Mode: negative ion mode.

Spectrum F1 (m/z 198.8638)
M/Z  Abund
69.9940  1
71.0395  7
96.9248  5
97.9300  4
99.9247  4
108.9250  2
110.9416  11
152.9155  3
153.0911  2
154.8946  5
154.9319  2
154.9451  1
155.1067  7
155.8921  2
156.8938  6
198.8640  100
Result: Reads as inorganic or metal-containing ion. The spectrum may be mixed. Observed at 2393 s. Collision energy 21.5.

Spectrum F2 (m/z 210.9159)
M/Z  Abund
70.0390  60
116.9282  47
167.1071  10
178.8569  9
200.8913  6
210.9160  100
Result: Reads as inorganic or metal-containing ion. This scan alone may not settle the call. Observed at 2393 s. Collision energy 21.5.

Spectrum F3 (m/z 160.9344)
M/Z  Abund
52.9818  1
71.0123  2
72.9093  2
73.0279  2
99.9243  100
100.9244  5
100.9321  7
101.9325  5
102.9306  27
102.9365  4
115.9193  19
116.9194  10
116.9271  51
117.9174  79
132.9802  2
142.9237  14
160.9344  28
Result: Reads as inorganic or metal-containing ion. The spectrum may be mixed. Observed at 2393 s. Collision energy 21.5.

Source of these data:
Sample origin: Solanum lycopersicum
MS platform: Thermo Q Exactive Plus Orbitrap
Study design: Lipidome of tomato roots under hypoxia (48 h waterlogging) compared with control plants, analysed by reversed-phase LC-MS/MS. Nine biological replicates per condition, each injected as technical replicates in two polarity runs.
Method: C30 reversed phase, negative mode
Material: roots
Treatment: hypoxia (48 h waterlogging)
Strain: Moneymaker
Extract: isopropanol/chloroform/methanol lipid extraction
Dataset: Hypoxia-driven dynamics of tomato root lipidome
